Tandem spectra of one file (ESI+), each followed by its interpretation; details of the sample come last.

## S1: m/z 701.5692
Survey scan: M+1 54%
89.059=14.0
95.086=13.1 (C7H11+)
133.086=20.3
162.207=6.5
173.140=6.6
437.360=7.6 (C25H50NaO4+)
571.469=10.5 (C35H64NaO4+)
701.570=100.0 (C42H78NaO6+ (precursor))
-> Best ion formula, uncertain: C42H78NaO6+. RT = 1137 s Energy setting: 30.

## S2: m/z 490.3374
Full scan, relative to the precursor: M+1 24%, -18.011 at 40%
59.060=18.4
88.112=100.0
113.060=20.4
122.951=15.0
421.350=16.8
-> Low-mass fragments fit 88.112 C5H14N+, 59.060 C2H7N2+. No confident formula. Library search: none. RT = 1138 s Energy setting: 30.

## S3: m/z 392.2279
57.070=14.0 (C4H9+)
71.085=13.7 (C5H11+)
72.089=4.6
88.112=10.6
149.023=100.0 (C8H5O3+)
150.026=39.4
165.963=2.2
167.033=12.3 (C8H7O4+)
168.037=5.4
356.953=2.5
-> Best ion formula, uncertain: C18H34NO8+. This spectrum alone may not be enough to confirm it. The spectrum may be mixed. RT = 1135 s Energy setting: 30.

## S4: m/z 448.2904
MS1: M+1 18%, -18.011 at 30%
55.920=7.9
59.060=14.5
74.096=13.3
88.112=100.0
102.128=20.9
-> Low-mass fragments fit 102.128 C6H16N+, 88.112 C5H14N+, 74.096 C4H12N+, 59.060 C2H7N2+. No confident formula. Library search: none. RT = 1137 s Energy setting: 30.

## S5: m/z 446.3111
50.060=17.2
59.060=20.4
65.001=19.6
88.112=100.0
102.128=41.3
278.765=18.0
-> Low-mass fragments fit 102.128 C6H16N+, 88.112 C5H14N+, 59.060 C2H7N2+. No confident formula. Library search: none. The spectrum may be mixed. RT = 1138 s Energy setting: 30.

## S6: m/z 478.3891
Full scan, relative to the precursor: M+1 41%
88.112=100.0 (C5H14N+)
-> Best ion formula, uncertain: C29H52NO4+. RT = 1136 s Energy setting: 30.

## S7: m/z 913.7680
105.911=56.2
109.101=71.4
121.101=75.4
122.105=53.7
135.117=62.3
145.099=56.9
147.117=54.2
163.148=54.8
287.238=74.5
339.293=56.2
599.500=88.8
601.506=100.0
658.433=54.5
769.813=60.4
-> Best ion formula, uncertain: C57H102NO7+. The selected precursor is its M+1 isotope peak. The spectrum may be mixed. RT = 1137 s Energy setting: 30.

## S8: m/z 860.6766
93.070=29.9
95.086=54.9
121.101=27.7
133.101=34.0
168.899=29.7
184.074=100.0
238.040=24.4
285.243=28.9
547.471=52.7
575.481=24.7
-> Low-mass fragments fit 133.101 C10H13+, 121.101 C9H13+, 95.086 C7H11+, 93.070 C7H9+. No confident formula. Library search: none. The spectrum may be mixed. RT = 1138 s Energy setting: 30.

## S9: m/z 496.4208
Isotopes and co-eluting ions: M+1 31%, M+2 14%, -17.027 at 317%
57.986=20.7
88.112=32.5
89.060=100.0
133.086=87.0
230.805=24.3
283.174=42.6 (C12H27O7+)
436.798=23.8
476.104=21.3
-> Best ion formula, uncertain: C26H58NO7+. RT = 1137 s Energy setting: 30.

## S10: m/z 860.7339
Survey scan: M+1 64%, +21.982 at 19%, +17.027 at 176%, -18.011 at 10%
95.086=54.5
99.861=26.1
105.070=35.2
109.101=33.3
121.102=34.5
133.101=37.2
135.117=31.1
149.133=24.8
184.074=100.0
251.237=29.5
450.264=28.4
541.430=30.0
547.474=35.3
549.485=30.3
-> Low-mass fragments fit 149.133 C11H17+, 135.117 C10H15+, 133.101 C10H13+, 109.101 C8H13+, 105.070 C8H9+, 95.086 C7H11+. No confident formula. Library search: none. RT = 1136 s Energy setting: 30.

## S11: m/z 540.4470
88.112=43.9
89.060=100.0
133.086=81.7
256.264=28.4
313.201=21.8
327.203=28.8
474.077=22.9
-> Best ion formula, uncertain: C28H62NO8+. Likely class: Organooxygen compounds. The spectrum may be mixed. RT = 1138 s Energy setting: 30.

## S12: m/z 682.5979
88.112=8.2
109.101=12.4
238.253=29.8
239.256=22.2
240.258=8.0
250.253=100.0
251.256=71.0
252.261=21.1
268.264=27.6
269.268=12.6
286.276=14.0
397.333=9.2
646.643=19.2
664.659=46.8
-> Ion formula C41H80NO6+; adduct and structure open. A better scan would help confirm this. Much of the strong signal is not assigned to this ion. The spectrum may be mixed. RT = 1138 s Energy setting: 30.

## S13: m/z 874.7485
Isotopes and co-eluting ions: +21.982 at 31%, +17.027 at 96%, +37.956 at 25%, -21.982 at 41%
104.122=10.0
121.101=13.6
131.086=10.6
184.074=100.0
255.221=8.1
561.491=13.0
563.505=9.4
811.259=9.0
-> Low-mass fragments fit 131.086 C10H11+, 121.101 C9H13+. No confident formula. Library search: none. RT = 1135 s Energy setting: 30.

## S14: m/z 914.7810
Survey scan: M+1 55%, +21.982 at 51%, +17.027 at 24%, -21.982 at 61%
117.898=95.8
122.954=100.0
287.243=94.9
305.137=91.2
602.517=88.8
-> Best ion formula, uncertain: C57H104NO7+. A better scan would help confirm this. RT = 1135 s Energy setting: 30.

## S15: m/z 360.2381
88.112=100.0 (C5H14N+)
116.969=25.8
164.205=19.0
250.889=28.1
-> Best ion formula, uncertain: C18H34NO6+. A better scan would help confirm this. The spectrum may be mixed. RT = 1135 s Energy setting: 30.

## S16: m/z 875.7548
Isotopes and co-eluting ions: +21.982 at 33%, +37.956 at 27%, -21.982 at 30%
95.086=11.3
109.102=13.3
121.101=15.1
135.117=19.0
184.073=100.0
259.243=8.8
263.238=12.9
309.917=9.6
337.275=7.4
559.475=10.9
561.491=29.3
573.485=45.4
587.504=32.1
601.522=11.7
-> Low-mass fragments fit 135.117 C10H15+, 121.101 C9H13+. No confident formula. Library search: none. RT = 1134 s Energy setting: 30.

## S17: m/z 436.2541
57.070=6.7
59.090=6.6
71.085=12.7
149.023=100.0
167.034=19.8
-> Low-mass fragments fit 71.085 C5H11+, 57.070 C4H9+. No confident formula. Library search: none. The spectrum may be mixed. RT = 1135 s Energy setting: 30.

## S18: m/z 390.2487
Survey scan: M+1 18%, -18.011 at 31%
71.085=9.7 (C5H11+)
74.096=4.4 (C4H12N+)
88.112=16.4 (C5H14N+)
102.128=4.1 (C6H16N+)
149.023=100.0 (C8H5O3+)
167.035=13.2
201.821=4.7
221.098=4.6
324.776=5.1
-> Best ion formula, uncertain: C19H36NO7+. This ion alone may not settle the call. RT = 1135 s Energy setting: 30.

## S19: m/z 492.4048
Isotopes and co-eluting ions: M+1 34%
88.112=19.5 (C5H14N+)
89.958=4.6
102.128=100.0 (C6H16N+)
225.240=4.6
357.665=4.7
-> Best ion formula, uncertain: C30H54NO4+. RT = 1134 s Energy setting: 30.

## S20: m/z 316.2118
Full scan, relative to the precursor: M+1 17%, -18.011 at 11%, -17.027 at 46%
88.112=100.0 (C5H14N+)
172.976=43.9
311.338=48.6
316.210=82.2 (C16H30NO5+ (precursor))
-> Best ion formula, uncertain: C16H30NO5+. A better scan would help confirm this. RT = 1135 s Energy setting: 30.

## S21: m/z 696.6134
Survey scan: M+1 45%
81.070=14.6 (C6H9+)
95.085=36.4 (C7H11+)
109.101=19.1 (C8H13+)
292.300=18.1 (C20H38N+)
296.295=27.9 (C19H38NO+)
310.310=46.7 (C20H40NO+)
328.321=17.1 (C20H42NO2+)
412.349=18.2
413.353=14.4
438.366=18.1
439.369=16.5
551.495=20.0
662.644=28.0
680.655=100.0
-> Best ion formula, uncertain: C42H82NO6+. A better scan would help confirm this. RT = 1137 s Energy setting: 30.

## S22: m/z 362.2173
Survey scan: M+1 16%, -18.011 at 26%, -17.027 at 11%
67.054=96.8 (C5H7+)
88.112=99.9 (C5H14N+)
101.060=100.0 (C5H9O2+)
217.157=84.6
266.950=86.1
309.711=83.4
-> Best ion formula, uncertain: C17H32NO7+. A better scan would help confirm this. RT = 1137 s Energy setting: 30.

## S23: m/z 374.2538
74.096=19.2 (C4H12N+)
88.112=100.0 (C5H14N+)
96.958=20.7
135.896=19.6
-> Best ion formula, uncertain: C19H36NO6+. A better scan would help confirm this. The spectrum may be mixed. RT = 1137 s Energy setting: 30.

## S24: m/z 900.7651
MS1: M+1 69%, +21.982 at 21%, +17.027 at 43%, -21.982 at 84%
95.085=63.3 (C7H11+)
109.101=50.7 (C8H13+)
121.102=42.2
123.116=36.1 (C9H15+)
147.982=30.3
563.504=100.0 (C39H65NO+•)
587.505=53.3
688.829=31.1
-> Best ion formula, uncertain: C56H102NO7+. RT = 1136 s Energy setting: 30.

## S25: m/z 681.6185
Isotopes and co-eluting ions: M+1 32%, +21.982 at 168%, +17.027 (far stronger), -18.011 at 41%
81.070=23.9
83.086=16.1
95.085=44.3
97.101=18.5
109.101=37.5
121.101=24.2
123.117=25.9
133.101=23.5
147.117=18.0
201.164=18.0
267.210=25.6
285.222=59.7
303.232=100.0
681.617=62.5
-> Low-mass fragments fit 133.101 C10H13+, 123.117 C9H15+, 121.101 C9H13+, 109.101 C8H13+, 97.101 C7H13+, 95.085 C7H11+, 83.086 C6H11+, 81.070 C6H9+. No confident formula. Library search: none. RT = 1135 s Energy setting: 30.

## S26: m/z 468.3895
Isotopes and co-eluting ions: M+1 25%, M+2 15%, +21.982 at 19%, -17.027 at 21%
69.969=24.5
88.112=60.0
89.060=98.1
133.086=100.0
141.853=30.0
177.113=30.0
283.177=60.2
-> Best ion formula, uncertain: C24H54NO7+. Likely class: Organooxygen compounds. RT = 1137 s Energy setting: 30.

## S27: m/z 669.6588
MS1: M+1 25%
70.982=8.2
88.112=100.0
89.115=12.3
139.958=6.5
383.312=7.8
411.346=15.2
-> Best ion formula, uncertain: C42H86NO4+. The selected precursor is its M+1 isotope peak. RT = 1134 s Energy setting: 30.

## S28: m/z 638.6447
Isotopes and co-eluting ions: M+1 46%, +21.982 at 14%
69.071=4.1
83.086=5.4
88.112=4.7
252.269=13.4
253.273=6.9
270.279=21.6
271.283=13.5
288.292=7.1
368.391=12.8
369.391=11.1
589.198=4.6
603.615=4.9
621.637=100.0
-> Ion formula C41H84NO3+; adduct and structure open. RT = 1136 s Energy setting: 30.

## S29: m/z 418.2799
59.060=23.2
74.096=22.2 (C4H12N+)
88.112=100.0 (C5H14N+)
102.128=28.3 (C6H16N+)
160.835=19.3
265.948=18.1
321.929=18.8
-> Best ion formula, uncertain: C21H40NO7+. A better scan would help confirm this. The spectrum may be mixed. RT = 1136 s Energy setting: 30.

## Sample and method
Source: Caenorhabditis elegans
Instrument: Thermo Orbitrap ID-X Tribrid
Genotype: wild type
Medium: NGM plates with OP50, 51 mM NaCl
Time: day 1 adult
Method: positive mode lipidomics, C18
Material: whole worms (day 1 adults)
Run details: sample source: C.Elegans tissue
Dataset: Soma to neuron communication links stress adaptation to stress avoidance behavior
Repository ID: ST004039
